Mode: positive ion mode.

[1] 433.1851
+++ 30-100%: 387.1779 / 397.2049 / 415.1698 / 415.2227 / 433.1848 [C23H29O8+ (precursor)]
++ 10-30%: 95.0860 [C7H11+] / 149.0959 [C10H13O+] / 161.0960 / 351.1583 / 369.1677
Assignment: Likely formula C23H28O8 ([M+H]+, ion C23H29O8+). Elutes at 6.6 min.

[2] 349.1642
+++ 30-100%: 243.1380 [C16H19O2+] / 285.1486 [C18H21O3+ loss of CH2O2 + H2O] / 285.1848 / 303.1592 [C18H23O4+ loss of CH2O2] / 313.1432 [C19H21O4+ loss of 2 H2O] / 313.1798 / 331.1538 [C19H23O5+ loss of H2O] / 331.1910 / 349.1637 [C19H25O6+ (precursor)]
++ 10-30%: 257.1534 [C17H21O2+ loss of C2H4O4]
Assignment: Likely formula C19H24O6 ([M+H]+, ion C19H25O6+). Elutes at 6.6 min.

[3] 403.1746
+++ 30-100%: 385.1638 / 403.1736 [C22H27O7+ (precursor)]
++ 10-30%: 297.1485 [C19H21O3+] / 311.1641 [C20H23O3+ loss of C2H4O4] / 339.1588 [C21H23O4+ loss of CH2O2 + H2O] / 339.1961 / 357.1692 [C21H25O5+ loss of CH2O2] / 367.1492 / 367.1937 / 385.2021
Assignment: Likely formula C22H26O7 ([M+H]+, ion C22H27O7+). This scan alone may not settle the call. Elutes at 6.5 min.

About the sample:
Source given for the study: environmental samples
Acquired on: Q Exactive
Study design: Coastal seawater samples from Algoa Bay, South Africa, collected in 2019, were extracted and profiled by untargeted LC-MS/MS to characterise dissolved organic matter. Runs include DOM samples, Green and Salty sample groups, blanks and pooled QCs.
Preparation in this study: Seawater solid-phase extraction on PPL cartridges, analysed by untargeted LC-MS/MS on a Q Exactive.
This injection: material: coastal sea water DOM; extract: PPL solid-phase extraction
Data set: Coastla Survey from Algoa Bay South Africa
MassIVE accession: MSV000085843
